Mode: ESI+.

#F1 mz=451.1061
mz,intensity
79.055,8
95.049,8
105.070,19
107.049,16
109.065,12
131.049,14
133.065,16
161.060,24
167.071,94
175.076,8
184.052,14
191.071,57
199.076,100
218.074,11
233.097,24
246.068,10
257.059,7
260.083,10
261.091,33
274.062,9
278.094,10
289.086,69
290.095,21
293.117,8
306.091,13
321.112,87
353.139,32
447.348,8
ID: Candidate ion formulas, none certain: C21H23O9S+ (97% of fragment height). If right, neutral C21H22O9S, [M+H]+. Assuming C21H23O9S+: fragment formulas: 353.139 C21H21O5+, 321.112 C20H17O4+, 293.117 C19H17O3+, 289.086 C19H13O3+, 261.091 C18H13O2+, 233.097 C17H13O+, 199.076 C13H11O2+, 191.071 C11H11O3+, 175.076 C11H11O2+, 167.071 C9H11O3+, 161.060 C10H9O2+, 133.065 C9H9O+, 131.049 C9H7O+, 109.065 C7H9O+, 107.049 C7H7O+, 105.070 C8H9+, 95.049 C6H7O+, 79.055 C6H7+. Eluted at 11.3 min.

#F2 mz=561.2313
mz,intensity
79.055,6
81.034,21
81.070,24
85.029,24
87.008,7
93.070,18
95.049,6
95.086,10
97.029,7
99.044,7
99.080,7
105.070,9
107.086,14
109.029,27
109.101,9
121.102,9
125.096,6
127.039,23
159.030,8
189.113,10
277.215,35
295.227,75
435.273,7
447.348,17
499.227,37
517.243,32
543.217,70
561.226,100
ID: Losses from the precursor: CO2 to 517.243. Low-mass fragments fit 127.039 C6H7O3+, 121.102 C9H13+, 109.101 C8H13+, 109.029 C6H5O2+, 107.086 C8H11+, 105.070 C8H9+, 99.080 C6H11O+, 99.044 C5H7O2+, 97.029 C5H5O2+, 95.086 C7H11+, 95.049 C6H7O+, 93.070 C7H9+, 87.008 C3H3O3+, 85.029 C4H5O2+, 81.070 C6H9+, 81.034 C5H5O+, 79.055 C6H7+. Eluted at 10.7 min.

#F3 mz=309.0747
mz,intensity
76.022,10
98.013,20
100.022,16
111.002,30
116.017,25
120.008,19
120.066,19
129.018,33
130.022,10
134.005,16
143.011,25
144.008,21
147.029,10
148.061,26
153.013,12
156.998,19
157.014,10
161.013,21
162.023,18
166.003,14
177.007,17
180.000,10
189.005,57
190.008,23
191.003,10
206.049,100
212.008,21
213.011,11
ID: Low-mass fragments fit 157.014 C6H5O5+, 148.061 C5H10NO4+, 147.029 C5H7O5+, 120.066 C4H10NO3+. Eluted at 5.3 min.

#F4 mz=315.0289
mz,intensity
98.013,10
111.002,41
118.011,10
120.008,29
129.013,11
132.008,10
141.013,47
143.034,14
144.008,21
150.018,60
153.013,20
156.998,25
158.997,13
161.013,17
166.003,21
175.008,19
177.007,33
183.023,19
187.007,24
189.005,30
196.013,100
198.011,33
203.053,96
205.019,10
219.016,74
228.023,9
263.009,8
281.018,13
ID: Low-mass fragments fit 143.034 C6H7O4+. Eluted at 5.2 min.

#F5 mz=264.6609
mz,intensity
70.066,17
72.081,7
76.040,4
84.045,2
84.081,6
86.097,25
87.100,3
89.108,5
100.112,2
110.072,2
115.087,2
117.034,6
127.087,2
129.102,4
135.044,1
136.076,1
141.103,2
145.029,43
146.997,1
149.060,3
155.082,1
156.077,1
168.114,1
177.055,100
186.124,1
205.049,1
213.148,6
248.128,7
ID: No confident match or formula. Eluted at 7.3 min.

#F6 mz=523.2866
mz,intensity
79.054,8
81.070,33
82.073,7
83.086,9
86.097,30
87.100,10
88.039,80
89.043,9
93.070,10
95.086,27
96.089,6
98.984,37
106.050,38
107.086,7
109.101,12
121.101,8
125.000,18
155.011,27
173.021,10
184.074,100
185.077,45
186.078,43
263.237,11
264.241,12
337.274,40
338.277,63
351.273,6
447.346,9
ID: Tentatively the lipid LPS 18:2 (C24H44NO9P, [M+H]+). The selected precursor is its M+1 isotope peak. Eluted at 12.1 min.

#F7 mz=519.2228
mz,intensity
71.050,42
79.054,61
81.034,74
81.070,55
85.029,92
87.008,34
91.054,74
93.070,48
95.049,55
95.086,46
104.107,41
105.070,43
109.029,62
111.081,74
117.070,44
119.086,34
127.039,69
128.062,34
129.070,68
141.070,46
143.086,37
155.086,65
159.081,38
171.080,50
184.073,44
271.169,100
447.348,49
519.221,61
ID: Low-mass fragments fit 155.086 C12H11+, 143.086 C11H11+, 141.070 C11H9+, 129.070 C10H9+, 127.039 C6H7O3+, 119.086 C9H11+, 117.070 C9H9+, 111.081 C7H11O+, 109.029 C6H5O2+, 105.070 C8H9+, 104.107 C5H14NO+, 95.086 C7H11+, 95.049 C6H7O+, 93.070 C7H9+, 91.054 C7H7+, 87.008 C3H3O3+, 85.029 C4H5O2+, 81.070 C6H9+, 81.034 C5H5O+, 79.054 C6H7+, 71.050 C4H7O+. Eluted at 9.6 min.

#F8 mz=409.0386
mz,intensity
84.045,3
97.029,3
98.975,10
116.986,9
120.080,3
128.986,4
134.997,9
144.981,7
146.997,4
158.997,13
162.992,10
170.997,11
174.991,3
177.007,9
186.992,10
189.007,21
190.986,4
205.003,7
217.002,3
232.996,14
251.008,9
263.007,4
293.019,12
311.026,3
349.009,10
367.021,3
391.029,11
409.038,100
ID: Losses from the precursor: H2O to 391.029. Low-mass fragments fit 120.080 C8H10N+, 97.029 C5H5O2+, 84.045 C4H6NO+. Eluted at 4.6 min.

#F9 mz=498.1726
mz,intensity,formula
70.066,1,C4H8N+
79.055,1,C6H7+
81.070,2,C6H9+
84.081,1,C5H10N+
86.097,1,C5H12N+
91.054,1,C7H7+
97.065,1,C6H9O+
105.070,1,C8H9+
120.081,2,C8H10N+
123.117,1,C9H15+
130.050,1,C5H8NO3+
140.028,1,
162.023,1,
166.073,1,
177.055,1,C10H9O3+
178.033,1,
184.074,2,C10H11NNaO+
188.050,1,
203.049,1,
306.116,4,C10H21NNaO8+ (C14H8O lost)
336.121,17,C18H19NNaO4+ (C6H10O5 lost)
352.121,10,
352.159,1,
354.136,1,
354.174,3,
480.181,1,
481.165,1,
498.174,100,C24H29NNaO9+ (precursor)
ID: C24H29NNaO9+; most likely C24H29NO9 as [M+Na]+. No structure assigned. This ion alone may not settle the call. Eluted at 8.6 min.

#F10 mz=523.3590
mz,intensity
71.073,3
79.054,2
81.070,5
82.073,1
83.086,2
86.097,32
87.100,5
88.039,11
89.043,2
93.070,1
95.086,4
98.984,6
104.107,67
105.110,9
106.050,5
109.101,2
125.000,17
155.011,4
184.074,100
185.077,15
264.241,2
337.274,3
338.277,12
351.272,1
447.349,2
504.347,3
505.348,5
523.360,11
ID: Ion formula C26H53NO7P+; adduct and structure open. Class: Glycerophospholipids. The selected precursor is its M+1 isotope peak. Eluted at 13.1 min.

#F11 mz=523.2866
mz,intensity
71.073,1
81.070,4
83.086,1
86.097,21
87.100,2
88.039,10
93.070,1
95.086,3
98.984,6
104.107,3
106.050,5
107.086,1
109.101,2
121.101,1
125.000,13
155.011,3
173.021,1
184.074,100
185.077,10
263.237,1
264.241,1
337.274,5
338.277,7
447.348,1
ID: Tentative composition C24H45NO9P+. The selected precursor is its M+1 isotope peak. Eluted at 13.0 min.

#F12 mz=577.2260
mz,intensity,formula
79.054,2,
81.070,3,C6H9+
85.029,1,
91.055,1,
93.070,2,
95.086,1,
105.070,1,
107.086,1,
121.029,1,
121.101,2,C9H13+
127.039,1,
259.206,2,
271.042,2,C9H12NaO8+
287.038,4,C9H12NaO9+
289.053,2,
311.162,3,C18H24NaO3+
313.180,1,
329.172,5,C18H26NaO4+
369.195,3,
455.207,1,
473.216,6,
491.226,9,C24H36NaO9+ (C3H2O3 lost)
497.211,1,
515.226,23,C26H36NaO9+ (CH2O3 lost)
533.236,37,C26H38NaO10+ (CO2 lost)
541.206,4,
559.216,54,C27H36NaO11+ (H2O lost)
577.226,100,C27H38NaO12+ (precursor)
ID: Tentative composition C27H38NaO12+. Eluted at 9.6 min.

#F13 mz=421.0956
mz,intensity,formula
81.070,7,C6H9+
93.070,3,
95.086,7,C7H11+
98.984,20,
105.070,18,C8H9+
107.086,5,C8H11+
109.101,3,
115.054,6,C9H7+
123.081,8,C8H11O+
133.065,17,C9H9O+
137.060,70,C8H9O2+
155.011,23,
161.060,54,C10H9O2+
163.075,6,C10H11O2+
183.042,23,
199.076,40,C13H11O2+
202.078,7,
203.086,18,C16H11+
231.081,37,C17H11O+ (C3H10O7S lost)
232.089,7,
248.084,15,C17H12O2+•
259.076,34,C18H11O2+ (C2H10O6S lost)
260.083,26,C18H12O2+•
263.107,17,C18H15O2+ (C2H6O6S lost)
276.078,13,C18H12O3+•
291.101,100,C19H15O3+ (CH6O5S lost)
323.128,41,C20H19O4+ (H2O4S lost)
361.272,6,
ID: Tentative composition C20H21O8S+. Eluted at 12.7 min.

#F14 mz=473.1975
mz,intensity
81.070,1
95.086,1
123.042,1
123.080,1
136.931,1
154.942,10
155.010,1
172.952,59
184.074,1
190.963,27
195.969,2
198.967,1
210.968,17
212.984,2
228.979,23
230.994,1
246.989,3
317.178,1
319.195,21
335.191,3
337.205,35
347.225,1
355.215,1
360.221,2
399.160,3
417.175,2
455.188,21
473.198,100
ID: Losses from the precursor: H2O to 455.188. Candidate ion formulas, none certain: C23H35Cl2N2O4+ (88% of fragment height). Eluted at 11.9 min.

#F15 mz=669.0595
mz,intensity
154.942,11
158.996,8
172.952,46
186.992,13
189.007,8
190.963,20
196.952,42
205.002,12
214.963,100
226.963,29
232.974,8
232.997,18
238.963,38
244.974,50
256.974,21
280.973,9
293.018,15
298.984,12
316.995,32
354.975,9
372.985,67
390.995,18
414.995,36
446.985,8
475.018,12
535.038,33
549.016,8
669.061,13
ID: Candidate ion formulas, none certain: C21H28NaO19P2+ (100% of fragment height). Eluted at 4.5 min.

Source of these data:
Species: Solanum lycopersicum
MS platform: Q Exactive
Method: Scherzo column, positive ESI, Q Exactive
Extract: methanol-water (1:1)
Material: Placenta
Dataset: Tomato Endophyte Positive Mode
